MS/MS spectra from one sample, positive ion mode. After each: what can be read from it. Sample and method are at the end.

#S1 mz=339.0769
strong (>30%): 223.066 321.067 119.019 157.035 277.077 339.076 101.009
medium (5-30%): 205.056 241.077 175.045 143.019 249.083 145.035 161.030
Mass differences fit H2O to 321.067. Formula: undetermined. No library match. Collision energy 27.5.

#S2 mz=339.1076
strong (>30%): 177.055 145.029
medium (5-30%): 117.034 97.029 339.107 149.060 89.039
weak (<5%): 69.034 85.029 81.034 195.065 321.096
Tentatively HY-N2723, COc1cc(C=CC(=O)OCC2OC(O)C(O)C(O)C2O)ccc1O or a related isomer (C16H20O9, [M+H-H2O]+). Class: Cinnamic acids and derivatives. Confidence 0.51. Collision energy 27.5.
Peaks: 339.107: C16H19O8+ (precursor); 177.055: C10H9O3+; 149.060: C9H9O2+; 145.029: C9H5O2+; 117.034: C8H5O+; 97.029: C5H5O2+; 89.039: C7H5+; 69.034: C4H5O+
Possible structures for C16H20O9 [M+H-H2O]+ (probability): HY-N2723, COc1cc(C=CC(=O)OCC2OC(O)C(O)C(O)C2O)ccc1O, p=0.19; Feruloyl Hexoside, COc1cc(C=CC(=O)OC2OC(CO)C(O)C(O)C2O)ccc1O, p=0.14; none of these, p=0.67

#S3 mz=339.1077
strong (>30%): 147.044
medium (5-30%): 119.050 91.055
Tentatively O=C(C=Cc1ccc(O)cc1)OC1CC(O)(C(=O)O)CC(O)C1O (C16H18O8, [M+H]+). Confidence 0.51. Collision energy 27.5.
Peaks: 147.044: C9H7O2+; 119.050: C8H7O+; 91.055: C7H7+
Possible structures for C16H18O8 [M+H]+ (probability): O=C(C=Cc1ccc(O)cc1)OC1CC(O)(C(=O)O)CC(O)C1O, p=0.51; 4-P-Coumaroylquinic acid, O=C(C=Cc1ccc(O)cc1)OC1C(O)CC(O)(C(=O)O)CC1O, p=0.12; none of these, p=0.37

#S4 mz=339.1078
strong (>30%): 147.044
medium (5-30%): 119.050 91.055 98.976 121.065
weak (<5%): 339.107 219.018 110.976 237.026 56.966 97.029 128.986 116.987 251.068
Tentatively 4-P-Coumaroylquinic acid, O=C(C=Cc1ccc(O)cc1)OC1C(O)CC(O)(C(=O)O)CC1O or a related isomer (C16H18O8, [M+H]+). Confidence 0.56. Collision energy 27.5.
Peaks: 339.107: C16H19O8+ (precursor); 147.044: C9H7O2+; 121.065: C8H9O+; 119.050: C8H7O+; 91.055: C7H7+
Possible structures for C16H18O8 [M+H]+ (probability): O=C(C=Cc1ccc(O)cc1)OC1CC(O)(C(=O)O)CC(O)C1O, p=0.30; 4-P-Coumaroylquinic acid, O=C(C=Cc1ccc(O)cc1)OC1C(O)CC(O)(C(=O)O)CC1O, p=0.12; none of these, p=0.58

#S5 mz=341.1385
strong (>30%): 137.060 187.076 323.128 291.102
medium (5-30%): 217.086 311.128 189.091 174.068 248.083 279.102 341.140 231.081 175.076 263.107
Likely pinoresinol, COc1cc(C2OCC3C(c4ccc(O)c(OC)c4)OCC23)ccc1O (C20H22O6, [M+H-H2O]+). Confidence 0.71. Collision energy 27.5.
Peaks: 341.140: C20H21O5+ (precursor); 323.128: C20H19O4+ (H2O lost); 311.128: C19H19O4+ (CH2O lost); 291.102: C19H15O3+ (CH6O2 lost); 279.102: C18H15O3+ (C2H6O2 lost); 263.107: C18H15O2+ (C2H6O3 lost); 248.083: C17H12O2+•; 231.081: C17H11O+; 217.086: C13H13O3+; 189.091: C12H13O2+; 187.076: C12H11O2+; 175.076: C11H11O2+; 174.068: C11H10O2+•; 137.060: C8H9O2+
Possible structures for C20H22O6 [M+H-H2O]+ (probability): pinoresinol, COc1cc(C2OCC3C(c4ccc(O)c(OC)c4)OCC23)ccc1O, p=0.71; COc1cc(C2c3cc(O)c(OC)cc3CC3C(O)OCC23)ccc1O, p=0.08; COc1cc(C2c3cc(O)c(OC)cc3C(O)C3COCC23)ccc1O, p=0.07; none of these, p=0.14

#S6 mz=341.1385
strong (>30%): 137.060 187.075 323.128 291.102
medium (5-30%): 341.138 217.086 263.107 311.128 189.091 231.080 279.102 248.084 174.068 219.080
Likely pinoresinol, COc1cc(C2OCC3C(c4ccc(O)c(OC)c4)OCC23)ccc1O (C20H22O6, [M+H-H2O]+). Confidence 0.71. Collision energy 27.5.
Peaks: 341.138: C20H21O5+ (precursor); 323.128: C20H19O4+ (H2O lost); 311.128: C19H19O4+ (CH2O lost); 291.102: C19H15O3+ (CH6O2 lost); 279.102: C18H15O3+ (C2H6O2 lost); 263.107: C18H15O2+ (C2H6O3 lost); 248.084: C17H12O2+•; 231.080: C17H11O+; 219.080: C16H11O+; 217.086: C13H13O3+; 189.091: C12H13O2+; 187.075: C12H11O2+; 174.068: C11H10O2+•; 137.060: C8H9O2+
Possible structures for C20H22O6 [M+H-H2O]+ (probability): pinoresinol, COc1cc(C2OCC3C(c4ccc(O)c(OC)c4)OCC23)ccc1O, p=0.71; COc1cc(C2c3cc(O)c(OC)cc3CC3C(O)OCC23)ccc1O, p=0.08; COc1cc(C2c3cc(O)c(OC)cc3C(O)C3COCC23)ccc1O, p=0.07; none of these, p=0.14

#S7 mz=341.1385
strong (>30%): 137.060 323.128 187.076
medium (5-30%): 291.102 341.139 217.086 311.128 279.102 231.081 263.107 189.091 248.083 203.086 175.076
Likely pinoresinol, COc1cc(C2OCC3C(c4ccc(O)c(OC)c4)OCC23)ccc1O (C20H22O6, [M+H-H2O]+). Confidence 0.71. Collision energy 27.5.
Peaks: 341.139: C20H21O5+ (precursor); 323.128: C20H19O4+ (H2O lost); 311.128: C19H19O4+ (CH2O lost); 291.102: C19H15O3+ (CH6O2 lost); 279.102: C18H15O3+ (C2H6O2 lost); 263.107: C18H15O2+ (C2H6O3 lost); 248.083: C17H12O2+•; 231.081: C17H11O+; 217.086: C13H13O3+; 203.086: C16H11+; 189.091: C12H13O2+; 187.076: C12H11O2+; 175.076: C11H11O2+; 137.060: C8H9O2+
Possible structures for C20H22O6 [M+H-H2O]+ (probability): pinoresinol, COc1cc(C2OCC3C(c4ccc(O)c(OC)c4)OCC23)ccc1O, p=0.71; COc1cc(C2c3cc(O)c(OC)cc3CC3C(O)OCC23)ccc1O, p=0.08; COc1cc(C2c3cc(O)c(OC)cc3C(O)C3COCC23)ccc1O, p=0.07; none of these, p=0.14

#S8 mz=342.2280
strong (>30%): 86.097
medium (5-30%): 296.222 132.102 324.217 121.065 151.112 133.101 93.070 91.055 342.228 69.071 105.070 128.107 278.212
Tentatively CCC(C)C(NC(=O)CC1CCC(=O)C1CCCCCO)C(=O)O or a related isomer (C18H31NO5, [M+H]+). Class: Carboxylic acids and derivatives. Confidence 0.51. Collision energy 27.5.
Peaks: 342.228: C18H32NO5+ (precursor); 324.217: C18H30NO4+ (H2O lost); 296.222: C17H30NO3+ (CH2O2 lost); 278.212: C17H28NO2+ (CH2O2 + H2O lost); 151.112: C10H15O+; 133.101: C10H13+; 132.102: C6H14NO2+; 128.107: C7H14NO+; 121.065: C8H9O+; 105.070: C8H9+; 93.070: C7H9+; 91.055: C7H7+; 86.097: C5H12N+; 69.071: C5H9+
Possible structures for C18H31NO5 [M+H]+ (probability): CCC(C)C(NC(=O)CC1CCC(=O)C1CCCCCO)C(=O)O, p=0.36; none of these, p=0.64

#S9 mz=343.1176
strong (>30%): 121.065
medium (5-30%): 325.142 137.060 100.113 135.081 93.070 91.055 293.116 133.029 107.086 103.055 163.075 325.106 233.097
C19H19O6+; most likely C19H18O6 as [M+H]+. No structure assigned. Confidence 0.81. Collision energy 27.5.
Peaks: 233.097: C17H13O+; 163.075: C10H11O2+; 137.060: C8H9O2+; 135.081: C9H11O+; 133.029: C8H5O2+; 121.065: C8H9O+; 107.086: C8H11+; 103.055: C8H7+; 93.070: C7H9+; 91.055: C7H7+

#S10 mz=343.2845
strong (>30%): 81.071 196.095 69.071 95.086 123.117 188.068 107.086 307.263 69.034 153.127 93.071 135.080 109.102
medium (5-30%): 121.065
C20H39O4+; most likely C20H38O4 as [M+H]+. No structure assigned. Confidence 0.73. Collision energy 27.5.
Peaks: 307.263: C20H35O2+ (2 H2O lost); 153.127: C10H17O+; 135.080: C9H11O+; 123.117: C9H15+; 121.065: C8H9O+; 109.102: C8H13+; 107.086: C8H11+; 95.086: C7H11+; 93.071: C7H9+; 81.071: C6H9+; 69.071: C5H9+; 69.034: C4H5O+

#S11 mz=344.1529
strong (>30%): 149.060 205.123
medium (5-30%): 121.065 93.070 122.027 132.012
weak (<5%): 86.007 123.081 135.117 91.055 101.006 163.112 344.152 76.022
Ion formula probably C16H26NO5S+. Confidence 0.59. Collision energy 27.5.
Peaks: 344.152: C16H26NO5S+ (precursor); 205.123: C13H17O2+; 149.060: C9H9O2+; 135.117: C10H15+; 132.012: C4H6NO2S+; 123.081: C8H11O+; 122.027: C3H8NO2S+; 121.065: C8H9O+; 93.070: C7H9+; 86.007: C3H4NS+

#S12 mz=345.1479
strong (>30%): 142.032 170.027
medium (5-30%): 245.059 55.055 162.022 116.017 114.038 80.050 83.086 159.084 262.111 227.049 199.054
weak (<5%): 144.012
Ion formula probably C15H25N2O5S+. Confidence 0.73. Collision energy 27.5.
Peaks: 262.111: C11H20NO4S+ (C4H5NO lost); 245.059: C9H13N2O4S+; 227.049: C9H11N2O3S+; 199.054: C8H11N2O2S+; 170.027: C7H8NO2S+; 162.022: C5H8NO3S+; 159.084: C8H15OS+; 144.012: C5H6NO2S+; 142.032: C6H8NOS+; 116.017: C4H6NOS+; 114.038: C5H8NS+; 83.086: C6H11+; 80.050: C5H6N+; 55.055: C4H7+

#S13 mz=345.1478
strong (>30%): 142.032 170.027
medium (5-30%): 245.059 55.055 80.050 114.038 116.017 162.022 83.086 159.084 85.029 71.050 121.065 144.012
Ion formula probably C15H25N2O5S+. Confidence 0.73. Collision energy 27.5.
Peaks: 245.059: C9H13N2O4S+; 170.027: C7H8NO2S+; 162.022: C5H8NO3S+; 159.084: C8H15OS+; 144.012: C5H6NO2S+; 142.032: C6H8NOS+; 121.065: C8H9O+; 116.017: C4H6NOS+; 114.038: C5H8NS+; 85.029: C4H5O2+; 83.086: C6H11+; 80.050: C5H6N+; 71.050: C4H7O+; 55.055: C4H7+

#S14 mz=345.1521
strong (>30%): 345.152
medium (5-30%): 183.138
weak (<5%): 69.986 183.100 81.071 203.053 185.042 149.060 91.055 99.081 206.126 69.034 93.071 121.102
Mass differences fit C6H10O5 to 183.100. By mass alone: 121.102 C9H13+, 99.081 C6H11O+, 93.071 C7H9+, 91.055 C7H7+, 81.071 C6H9+. Formula candidates: C14H26NaO8+ (score 0.27, explains 81%); C20H25O3S+ (score 0.16, explains 74%). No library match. Collision energy 27.5.

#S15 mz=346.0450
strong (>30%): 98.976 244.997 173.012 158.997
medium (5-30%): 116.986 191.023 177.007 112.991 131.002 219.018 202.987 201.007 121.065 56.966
Likely calcium adduct ion: CaC11H16NO9+. Confidence 0.60. Collision energy 27.5.

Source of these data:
Species named by the depositors: Osmanthus fragrans
Acquired on: Q Exactive
Data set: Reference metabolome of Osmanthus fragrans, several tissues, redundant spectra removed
